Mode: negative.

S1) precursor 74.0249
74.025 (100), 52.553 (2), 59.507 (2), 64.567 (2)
Ion formula C2H4NO2-; adduct and structure open. May be an in-source fragment. Elutes at 10.0 min. Energy setting: 40.

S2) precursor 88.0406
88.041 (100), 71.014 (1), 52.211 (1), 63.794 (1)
Precursor loses NH3 to 71.014. Ion formula C3H6NO2-; adduct and structure open. A better scan would help confirm this. Elutes at 10.2 min. Energy setting: 40.

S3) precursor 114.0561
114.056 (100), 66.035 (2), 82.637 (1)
C5H8NO2-; most likely C5H9NO2 as [M-H]-. No structure assigned. A better scan would help confirm this. Estimated probability 0.83. Elutes at 10.2 min. Energy setting: 40.
Ranked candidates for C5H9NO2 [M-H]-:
N-Allylglycine, C=CCNCC(=O)O 0.05
norcoronamic acid, CC1CC1(N)C(=O)O 0.03
Pleurocybellaziridin, CC1(C)NC1C(=O)O 0.03
none of these 0.89

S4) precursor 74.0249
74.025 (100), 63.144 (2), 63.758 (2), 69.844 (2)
Ion formula C2H4NO2-; adduct and structure open. May be an in-source fragment. Elutes at 10.2 min. Energy setting: 40.

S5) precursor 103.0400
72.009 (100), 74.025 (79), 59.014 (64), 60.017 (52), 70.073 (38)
C4H7O3-; most likely C4H8O3 as [M-H]-. No structure assigned. Some main peaks are unassigned, so the spectrum may be mixed. Elutes at 10.2 min. Energy setting: 40.

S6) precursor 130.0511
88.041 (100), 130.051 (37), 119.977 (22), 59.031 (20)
Precursor loses C2H2O to 88.041. Ion formula probably C5H8NO3-. Estimated probability 0.81. The spectrum may be mixed. Elutes at 10.3 min. Energy setting: 40.

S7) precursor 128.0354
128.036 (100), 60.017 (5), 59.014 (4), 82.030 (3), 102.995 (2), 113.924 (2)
Precursor loses CH2O2 to 82.030. Ion formula probably C5H6NO3-. A better scan would help confirm this. Elutes at 10.3 min. Energy setting: 40.

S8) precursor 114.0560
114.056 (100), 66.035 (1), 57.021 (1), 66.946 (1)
C5H8NO2-; most likely C5H9NO2 as [M-H]-. No structure assigned. Estimated probability 0.86. Elutes at 10.4 min. Energy setting: 40.

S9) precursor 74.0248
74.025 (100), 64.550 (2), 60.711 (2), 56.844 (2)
Ion formula C2H4NO2-; adduct and structure open. May be an in-source fragment. Elutes at 10.4 min. Energy setting: 40.

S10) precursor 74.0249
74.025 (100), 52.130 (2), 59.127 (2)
Ion formula C2H4NO2-; adduct and structure open. May be an in-source fragment. Elutes at 10.6 min. Energy setting: 40.

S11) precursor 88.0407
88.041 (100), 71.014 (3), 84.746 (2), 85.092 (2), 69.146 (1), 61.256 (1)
Precursor loses NH3 to 71.014. Ion formula probably C3H6NO2-. Elutes at 10.8 min. Energy setting: 40.

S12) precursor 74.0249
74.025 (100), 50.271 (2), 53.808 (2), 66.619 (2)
Ion formula C2H4NO2-; adduct and structure open. May be an in-source fragment. Elutes at 10.8 min. Energy setting: 40.

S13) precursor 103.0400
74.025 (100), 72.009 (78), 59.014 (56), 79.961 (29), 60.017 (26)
C4H7O3-; most likely C4H8O3 as [M-H]-. No structure assigned. Some main peaks are unassigned, so the spectrum may be mixed. Elutes at 10.8 min. Energy setting: 40.

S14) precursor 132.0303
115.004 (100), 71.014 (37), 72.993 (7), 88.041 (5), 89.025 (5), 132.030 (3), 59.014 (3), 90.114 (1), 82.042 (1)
Precursor loses NH3 to 115.004. Small ions: 115.004 C4H3O4-, 89.025 C3H5O3-, 88.041 C3H6NO2-, 72.993 C2HO3-, 71.014 C3H3O2-. Elutes at 10.9 min. Energy setting: 40.

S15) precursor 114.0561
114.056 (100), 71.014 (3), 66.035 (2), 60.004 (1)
C5H8NO2-; most likely C5H9NO2 as [M-H]-. No structure assigned. Estimated probability 0.88. Elutes at 10.9 min. Energy setting: 40.

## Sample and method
Source: Mus musculus
Mass spectrometer: Thermo Q Exactive Orbitrap
Sample: genotype: control (Arg1fl/fl); material: tumor interstitial fluid (pancreatic ductal adenocarcinoma); chromatography: HILIC; XBridge Amide (100 x 4.6mm,3.5um)
Study: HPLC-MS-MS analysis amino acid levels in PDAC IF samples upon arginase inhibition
